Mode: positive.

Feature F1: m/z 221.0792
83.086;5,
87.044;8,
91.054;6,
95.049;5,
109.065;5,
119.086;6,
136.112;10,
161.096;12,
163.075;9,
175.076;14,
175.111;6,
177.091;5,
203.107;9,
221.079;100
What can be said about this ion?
Ion C10H14NaO4+, likely [M+Na]+ of C10H14O4; structure open. A better scan would help confirm this. tR 1.7 min.
Annotated peaks: 83.086 C6H11+ | 87.044 C4H7O2+ | 91.054 C7H7+ | 95.049 C6H7O+ | 109.065 C7H9O+ | 119.086 C9H11+ | 163.075 C10H11O2+ (H3NaO2 lost) | 221.079 C10H14NaO4+ (precursor)

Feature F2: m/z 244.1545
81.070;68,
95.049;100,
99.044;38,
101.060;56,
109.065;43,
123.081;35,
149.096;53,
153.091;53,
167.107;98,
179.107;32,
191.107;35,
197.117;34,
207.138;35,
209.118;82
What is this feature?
Ion C12H22NO4+, likely [M+NH4]+ of C12H18O4; structure open. tR 1.7 min.
Annotated peaks: 81.070 C6H9+ | 95.049 C6H7O+ | 99.044 C5H7O2+ | 101.060 C5H9O2+ | 109.065 C7H9O+ | 149.096 C10H13O+ (C2H9NO3 lost) | 153.091 C9H13O2+ (C3H9NO2 lost) | 167.107 C10H15O2+ (C2H7NO2 lost) | 179.107 C11H15O2+ (CH7NO2 lost) | 191.107 C12H15O2+ (2 H2O + NH3 lost) | 197.117 C11H17O3+ (CH5NO lost) | 209.118 C12H17O3+ (H2O + NH3 lost)

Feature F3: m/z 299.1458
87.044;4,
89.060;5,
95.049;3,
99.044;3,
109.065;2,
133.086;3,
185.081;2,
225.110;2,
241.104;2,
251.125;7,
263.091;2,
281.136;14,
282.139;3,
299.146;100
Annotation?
Ion C13H24NaO6+, likely [M+Na]+ of C13H24O6; structure open. tR 1.5 min.
Annotated peaks: 87.044 C4H7O2+ | 89.060 C4H9O2+ | 95.049 C6H7O+ | 99.044 C5H7O2+ | 109.065 C7H9O+ | 133.086 C6H13O3+ | 185.081 C9H13O4+ | 225.110 C10H18NaO4+ (C3H6O2 lost) | 241.104 C10H18NaO5+ (C3H6O lost) | 251.125 C12H20NaO4+ (CH4O2 lost) | 281.136 C13H22NaO5+ (H2O lost) | 299.146 C13H24NaO6+ (precursor)

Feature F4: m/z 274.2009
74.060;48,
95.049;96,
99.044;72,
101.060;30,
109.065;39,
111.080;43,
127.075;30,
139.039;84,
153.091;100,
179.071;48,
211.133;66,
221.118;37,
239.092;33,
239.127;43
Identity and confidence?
Best ion formula, uncertain: C14H28NO4+. A better scan would help confirm this. tR 1.6 min.
Annotated peaks: 95.049 C6H7O+ | 99.044 C5H7O2+ | 101.060 C5H9O2+ | 109.065 C7H9O+ | 111.080 C7H11O+ | 127.075 C7H11O2+ | 139.039 C7H7O3+ | 211.133 C12H19O3+ (C2H9NO lost)

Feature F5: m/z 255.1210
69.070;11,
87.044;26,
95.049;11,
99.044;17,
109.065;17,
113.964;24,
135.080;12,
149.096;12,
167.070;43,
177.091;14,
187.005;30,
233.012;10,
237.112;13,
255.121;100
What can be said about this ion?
Ion C11H20NaO5+, likely [M+Na]+ of C11H20O5; structure open. A better scan would help confirm this. tR 1.6 min.
Annotated peaks: 69.070 C5H9+ | 87.044 C4H7O2+ | 95.049 C6H7O+ | 99.044 C5H7O2+ | 109.065 C7H9O+ | 135.080 C9H11O+ | 149.096 C10H13O+ | 167.070 C9H11O3+ (C2H9NaO2 lost) | 177.091 C11H13O2+ (H7NaO3 lost) | 255.121 C11H20NaO5+ (precursor)

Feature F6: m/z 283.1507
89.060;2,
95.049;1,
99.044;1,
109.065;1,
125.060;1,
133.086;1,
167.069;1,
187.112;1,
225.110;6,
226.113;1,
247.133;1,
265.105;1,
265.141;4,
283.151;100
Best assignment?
Ion C13H24NaO5+, likely [M+Na]+ of C13H24O5; structure open. tR 1.5 min.
Annotated peaks: 89.060 C4H9O2+ | 95.049 C6H7O+ | 99.044 C5H7O2+ | 109.065 C7H9O+ | 125.060 C7H9O2+ | 133.086 C6H13O3+ | 167.069 C7H12NaO3+ | 187.112 C13H15O+ (H9NaO4 lost) | 225.110 C10H18NaO4+ (C3H6O lost) | 265.141 C13H22NaO4+ (H2O lost) | 283.151 C13H24NaO5+ (precursor)

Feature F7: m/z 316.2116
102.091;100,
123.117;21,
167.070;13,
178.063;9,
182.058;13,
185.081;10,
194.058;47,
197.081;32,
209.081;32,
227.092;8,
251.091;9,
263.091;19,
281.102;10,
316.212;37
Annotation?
Ion C16H30NO5+, likely [M+H]+ of C16H29NO5; structure open. A better scan would help confirm this. tR 1.6 min.
Chance of each structure for C16H29NO5 [M+H]+: COC(=O)CCC(=O)OCCN1C(C)(C)CC(O)CC1(C)C, p=0.40 | C=C(CC(=O)OC)OOCCN1C(C)(C)CC(O)CC1(C)C, p=0.04 | other, p=0.56
Annotated peaks: 102.091 C5H12NO+ | 123.117 C9H15+ | 167.070 C9H11O3+ | 185.081 C9H13O4+ | 316.212 C16H30NO5+ (precursor)

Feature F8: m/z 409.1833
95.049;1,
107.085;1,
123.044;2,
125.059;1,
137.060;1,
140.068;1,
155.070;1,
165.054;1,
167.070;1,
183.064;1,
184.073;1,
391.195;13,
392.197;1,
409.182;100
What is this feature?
Best ion formula, uncertain: C16H34KO9+. Another ion of the same compound would help confirm this. tR 1.7 min.

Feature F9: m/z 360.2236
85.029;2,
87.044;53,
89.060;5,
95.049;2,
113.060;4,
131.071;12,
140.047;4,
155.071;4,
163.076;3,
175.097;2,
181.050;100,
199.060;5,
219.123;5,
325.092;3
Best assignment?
Best ion formula, uncertain: C14H34NO9+. tR 1.6 min.
Annotated peaks: 87.044 C4H7O2+ | 89.060 C4H9O2+ | 131.071 C6H11O3+ | 181.050 C9H9O4+

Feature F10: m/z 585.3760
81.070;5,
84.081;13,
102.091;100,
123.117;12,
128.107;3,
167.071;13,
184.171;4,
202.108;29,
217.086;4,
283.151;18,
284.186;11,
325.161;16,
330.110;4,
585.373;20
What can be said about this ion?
Ion C30H53N2O9+, likely [M+H]+ of C30H52N2O9; structure open. A better scan would help confirm this. tR 1.7 min.
Chance of each structure for C30H52N2O9 [M+H]+: CC1(C)CC(O)CC(C)(C)N1CCOC(=O)CCC(=O)OC1CC(C)(C)N(CCOC(=O)CCC(=O)O)C(C)(C)C1 (in silico), p=0.10 | other, p=0.90
Annotated peaks: 81.070 C6H9+ | 84.081 C5H10N+ | 102.091 C5H12NO+ | 123.117 C9H15+ | 167.071 C9H11O3+ | 202.108 C9H16NO4+ | 284.186 C15H26NO4+ | 325.161 C12H25N2O8+ | 585.373 C30H53N2O9+ (precursor)

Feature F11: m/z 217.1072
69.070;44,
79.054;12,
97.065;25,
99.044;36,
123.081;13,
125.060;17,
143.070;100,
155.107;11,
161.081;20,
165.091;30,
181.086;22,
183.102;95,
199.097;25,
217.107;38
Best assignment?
Ion C10H17O5+, likely [M+H]+ of C10H16O5; structure open. tR 1.6 min.
Annotated peaks: 69.070 C5H9+ | 79.054 C6H7+ | 97.065 C6H9O+ | 99.044 C5H7O2+ | 125.060 C7H9O2+ (C3H8O3 lost) | 143.070 C7H11O3+ (C3H6O2 lost) | 155.107 C9H15O2+ (CH2O3 lost) | 161.081 C7H13O4+ (C3H4O lost) | 181.086 C10H13O3+ (2 H2O lost) | 199.097 C10H15O4+ (H2O lost) | 217.107 C10H17O5+ (precursor)

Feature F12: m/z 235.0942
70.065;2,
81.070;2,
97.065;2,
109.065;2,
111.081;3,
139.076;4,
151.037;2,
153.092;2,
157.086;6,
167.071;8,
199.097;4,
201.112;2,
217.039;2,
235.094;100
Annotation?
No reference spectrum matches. No confident formula. By mass alone: 81.070 C6H9+, 70.065 C4H8N+. Often a marker: 70.065 (proline immonium); isomers are possible. tR 1.5 min.

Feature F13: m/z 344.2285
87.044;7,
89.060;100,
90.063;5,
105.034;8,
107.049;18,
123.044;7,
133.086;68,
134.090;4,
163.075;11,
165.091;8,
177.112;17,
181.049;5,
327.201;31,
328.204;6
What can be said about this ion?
Tentatively heptaethylene glycol, OCCOCCOCCOCCOCCOCCOCCO (C14H30O8, [M+NH4]+). tR 1.7 min.
Chance of each structure for C14H30O8 [M+NH4]+: heptaethylene glycol, OCCOCCOCCOCCOCCOCCOCCO, p=0.65 | other, p=0.35
Annotated peaks: 87.044 C4H7O2+ | 89.060 C4H9O2+ | 105.034 C7H5O+ | 107.049 C7H7O+ | 123.044 C7H7O2+ | 133.086 C6H13O3+ | 163.075 C10H11O2+ | 165.091 C10H13O2+ | 177.112 C8H17O4+ | 327.201 C14H31O8+ (NH3 lost)

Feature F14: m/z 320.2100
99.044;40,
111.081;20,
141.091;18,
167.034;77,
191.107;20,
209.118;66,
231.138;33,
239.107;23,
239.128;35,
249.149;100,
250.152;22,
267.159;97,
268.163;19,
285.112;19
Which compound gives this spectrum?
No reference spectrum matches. No confident formula. tR 1.6 min.

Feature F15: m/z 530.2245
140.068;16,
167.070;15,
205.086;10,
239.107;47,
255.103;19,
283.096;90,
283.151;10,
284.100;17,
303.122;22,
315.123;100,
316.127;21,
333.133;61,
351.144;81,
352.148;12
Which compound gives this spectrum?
Best ion formula, uncertain: C24H36NO12+. tR 1.7 min.
Annotated peaks: 167.070 C9H11O3+ | 205.086 C12H13O3+ | 239.107 C16H15O2+ | 255.103 C16H15O3+ | 283.096 C17H15O4+ | 303.122 C17H19O5+ | 333.133 C18H21O6+ | 351.144 C18H23O7+

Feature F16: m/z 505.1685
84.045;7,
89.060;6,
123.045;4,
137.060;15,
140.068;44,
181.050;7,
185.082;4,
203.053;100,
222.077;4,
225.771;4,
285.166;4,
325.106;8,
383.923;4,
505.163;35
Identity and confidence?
Likely Hovetrichoside A, COc1cc(C(CO)C(OC2OC(CO)C(O)C(O)C2O)c2ccc(O)c(OC)c2)ccc1O or a close isomer (C23H30O11, [M+Na]+). tR 1.6 min.
Chance of each structure for C23H30O11 [M+Na]+: Hovetrichoside A, COc1cc(C(CO)C(OC2OC(CO)C(O)C(O)C2O)c2ccc(O)c(OC)c2)ccc1O, p=0.29 | other, p=0.71
Annotated peaks: 89.060 C4H9O2+ | 137.060 C8H9O2+ | 181.050 C9H9O4+ | 185.082 C9H13O4+ | 203.053 C6H12NaO6+ | 325.106 C17H18NaO5+ | 505.163 C23H30NaO11+ (precursor)

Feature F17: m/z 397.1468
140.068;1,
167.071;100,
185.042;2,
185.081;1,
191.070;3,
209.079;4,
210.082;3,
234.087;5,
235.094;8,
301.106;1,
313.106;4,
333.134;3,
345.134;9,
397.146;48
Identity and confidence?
Tentatively Dihydrosyringin, COc1cc(CCCO)cc(OC)c1OC1OC(CO)C(O)C(O)C1O or a related isomer (C17H26O9, [M+Na]+). tR 1.6 min.
Chance of each structure for C17H26O9 [M+Na]+: Dihydrosyringin, COc1cc(CCCO)cc(OC)c1OC1OC(CO)C(O)C(O)C1O, p=0.41 | other, p=0.59
Annotated peaks: 167.071 C9H11O3+ | 235.094 C11H16NaO4+ | 397.146 C17H26NaO9+ (precursor)

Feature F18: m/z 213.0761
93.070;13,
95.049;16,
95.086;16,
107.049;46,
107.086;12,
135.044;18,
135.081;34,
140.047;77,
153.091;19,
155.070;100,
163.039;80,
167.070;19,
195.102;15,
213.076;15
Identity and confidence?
Tentatively Danielone, COc1cc(C(=O)CO)cc(OC)c1O (C10H12O5, [M+H]+). tR 1.5 min.
Chance of each structure for C10H12O5 [M+H]+: Danielone, COc1cc(C(=O)CO)cc(OC)c1O, p=0.65 | other, p=0.35
Annotated peaks: 93.070 C7H9+ | 95.049 C6H7O+ | 95.086 C7H11+ | 107.049 C7H7O+ | 107.086 C8H11+ | 135.044 C8H7O2+ (C2H6O3 lost) | 135.081 C9H11O+ (CH2O4 lost) | 140.047 C7H8O3+• | 155.070 C8H11O3+ (C2H2O2 lost) | 163.039 C9H7O3+ (CH6O2 lost) | 167.070 C9H11O3+ (CH2O2 lost) | 213.076 C10H13O5+ (precursor)

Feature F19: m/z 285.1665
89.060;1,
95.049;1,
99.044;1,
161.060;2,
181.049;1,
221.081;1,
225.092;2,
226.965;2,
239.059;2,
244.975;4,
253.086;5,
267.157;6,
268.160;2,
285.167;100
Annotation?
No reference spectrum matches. No confident formula. Mass differences fit H2O to 267.157. By mass alone: 89.060 C4H9O2+. Often a marker: 89.060 (polyethylene glycol unit); isomers are possible. tR 1.5 min.

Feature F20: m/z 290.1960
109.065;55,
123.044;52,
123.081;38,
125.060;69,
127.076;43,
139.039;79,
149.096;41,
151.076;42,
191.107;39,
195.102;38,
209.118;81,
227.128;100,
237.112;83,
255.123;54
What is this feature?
Best ion formula, uncertain: C14H28NO5+. A better scan would help confirm this. tR 1.6 min.
Annotated peaks: 109.065 C7H9O+ | 123.044 C7H7O2+ | 125.060 C7H9O2+ | 127.076 C7H11O2+ | 139.039 C7H7O3+ | 149.096 C10H13O+ | 151.076 C9H11O2+ | 191.107 C12H15O2+ (C2H13NO3 lost) | 195.102 C11H15O3+ (C3H13NO2 lost) | 209.118 C12H17O3+ (C2H11NO2 lost) | 227.128 C12H19O4+ (C2H9NO lost)

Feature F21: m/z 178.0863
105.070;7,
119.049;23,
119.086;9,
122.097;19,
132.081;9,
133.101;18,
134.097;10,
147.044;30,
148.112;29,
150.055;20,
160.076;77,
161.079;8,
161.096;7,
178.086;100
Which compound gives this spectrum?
Ion C10H12NO2+, likely [M+H]+ of C10H11NO2; structure open. tR 1.6 min.
Annotated peaks: 105.070 C8H9+ (C2H3NO2 lost) | 119.049 C8H7O+ (C2H5NO lost) | 119.086 C9H11+ (CHNO2 lost) | 122.097 C8H12N+ (C2O2 lost) | 132.081 C9H10N+ (CH2O2 lost) | 134.097 C9H12N+ (CO2 lost) | 147.044 C9H7O2+ (CH5N lost) | 150.055 C8H8NO2+ (C2H4 lost) | 160.076 C10H10NO+ (H2O lost) | 178.086 C10H12NO2+ (precursor)

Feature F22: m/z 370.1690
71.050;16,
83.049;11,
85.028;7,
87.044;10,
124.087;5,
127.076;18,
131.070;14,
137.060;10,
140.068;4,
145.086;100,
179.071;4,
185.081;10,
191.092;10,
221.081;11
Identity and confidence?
Best ion formula, uncertain: C14H28NO10+. A better scan would help confirm this. tR 1.6 min.
Annotated peaks: 71.050 C4H7O+ | 83.049 C5H7O+ | 85.028 C4H5O2+ | 87.044 C4H7O2+ | 127.076 C7H11O2+ | 131.070 C6H11O3+ | 137.060 C8H9O2+ | 145.086 C7H13O3+ | 179.071 C10H11O3+ | 185.081 C9H13O4+ | 191.092 C8H15O5+ | 221.081 C12H13O4+

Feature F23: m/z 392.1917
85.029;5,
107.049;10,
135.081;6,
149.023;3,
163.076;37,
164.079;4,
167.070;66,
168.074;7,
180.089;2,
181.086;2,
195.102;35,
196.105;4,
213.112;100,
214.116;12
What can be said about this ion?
Tentatively Dihydrosyringin, COc1cc(CCCO)cc(OC)c1OC1OC(CO)C(O)C(O)C1O or a related isomer (C17H26O9, [M+NH4]+). tR 1.6 min.
Chance of each structure for C17H26O9 [M+NH4]+: Dihydrosyringin, COc1cc(CCCO)cc(OC)c1OC1OC(CO)C(O)C(O)C1O, p=0.62 | other, p=0.38
Annotated peaks: 85.029 C4H5O2+ | 107.049 C7H7O+ | 135.081 C9H11O+ | 163.076 C10H11O2+ | 167.070 C9H11O3+ | 195.102 C11H15O3+ | 213.112 C11H17O4+

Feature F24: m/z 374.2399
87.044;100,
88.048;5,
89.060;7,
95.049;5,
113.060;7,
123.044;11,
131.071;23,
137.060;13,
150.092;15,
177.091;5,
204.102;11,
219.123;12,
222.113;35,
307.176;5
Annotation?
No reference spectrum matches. No confident formula. By mass alone: 89.060 C4H9O2+, 87.044 C4H7O2+. tR 1.7 min.

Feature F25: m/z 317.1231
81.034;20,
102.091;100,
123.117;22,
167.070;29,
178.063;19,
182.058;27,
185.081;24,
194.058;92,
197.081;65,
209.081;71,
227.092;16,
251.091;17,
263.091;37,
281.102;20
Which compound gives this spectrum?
Ion C14H21O8+, likely [M+H]+ of C14H20O8; structure open. tR 1.6 min.
Annotated peaks: 81.034 C5H5O+ | 123.117 C9H15+ | 167.070 C9H11O3+ | 178.063 C10H10O3+• | 182.058 C9H10O4+• | 185.081 C9H13O4+ | 194.058 C10H10O4+• | 197.081 C10H13O4+ | 209.081 C11H13O4+ | 227.092 C11H15O5+ (C3H6O3 lost) | 251.091 C13H15O5+ (CH6O3 lost) | 263.091 C14H15O5+ (3 H2O lost) | 281.102 C14H17O6+ (2 H2O lost)

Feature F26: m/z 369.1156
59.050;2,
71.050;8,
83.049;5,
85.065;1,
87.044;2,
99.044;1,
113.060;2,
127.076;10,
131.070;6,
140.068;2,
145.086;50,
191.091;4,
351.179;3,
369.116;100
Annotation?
Ion C15H22NaO9+, likely [M+Na]+ of C15H22O9; structure open. A better scan would help confirm this. tR 1.6 min.
Annotated peaks: 71.050 C4H7O+ | 83.049 C5H7O+ | 127.076 C7H11O2+ | 131.070 C6H11O3+ | 145.086 C7H13O3+ | 191.091 C8H15O5+ | 369.116 C15H22NaO9+ (precursor)

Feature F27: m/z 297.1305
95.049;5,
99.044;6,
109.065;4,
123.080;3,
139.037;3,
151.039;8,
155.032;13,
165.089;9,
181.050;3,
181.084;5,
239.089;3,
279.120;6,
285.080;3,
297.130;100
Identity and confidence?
Ion C13H22NaO6+, likely [M+Na]+ of C13H22O6; structure open. tR 1.7 min.
Annotated peaks: 95.049 C6H7O+ | 99.044 C5H7O2+ | 109.065 C7H9O+ | 139.037 C5H8NaO3+ | 151.039 C8H7O3+ | 155.032 C5H8NaO4+ | 165.089 C8H14NaO2+ | 181.084 C8H14NaO3+ | 239.089 C10H16NaO5+ (C3H6O lost) | 279.120 C13H20NaO5+ (H2O lost) | 297.130 C13H22NaO6+ (precursor)

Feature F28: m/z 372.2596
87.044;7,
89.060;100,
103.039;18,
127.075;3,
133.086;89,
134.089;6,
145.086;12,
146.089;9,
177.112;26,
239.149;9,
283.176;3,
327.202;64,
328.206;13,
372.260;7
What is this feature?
Ion C16H38NO8+, likely [M+NH4]+ of C16H34O8; structure open. Class: Organooxygen compounds. tR 1.7 min.
Chance of each structure for C16H34O8 [M+NH4]+: CCOCCOCCOCCOCCOCCOCCOCCO, p=0.30 | CCC(O)COCCOCCOCCOCCOCCOCCO, p=0.05 | other, p=0.65
Annotated peaks: 87.044 C4H7O2+ | 89.060 C4H9O2+ | 103.039 C4H7O3+ | 133.086 C6H13O3+ | 145.086 C7H13O3+ | 177.112 C8H17O4+ | 239.149 C10H23O6+ | 327.202 C14H31O8+ (C2H7N lost) | 372.260 C16H38NO8+ (precursor)

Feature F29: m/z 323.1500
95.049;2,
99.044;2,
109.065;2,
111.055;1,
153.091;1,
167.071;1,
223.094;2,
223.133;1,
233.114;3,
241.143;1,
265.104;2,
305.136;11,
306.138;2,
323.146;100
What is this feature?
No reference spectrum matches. No confident formula. By mass alone: 111.055 C5H7N2O+. tR 1.6 min.

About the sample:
Organism or sample type: Homo sapiens
Acquired on: Q Exactive
Study design: Untargeted metabolomics of samples from infants, covering stool, oral, arm skin swabs and colostrum collected over the first days to two weeks of life. The design allows comparison of body sites and of collection days, with solvent blanks and standard mixes as controls.
Sample metadata: time: day 1; extract: ethanol-water (9:1); method: C18 reverse phase, positive ESI, Q Exactive; material: arm skin swab
Tags: SEED, untargeted metabolomics, fecal
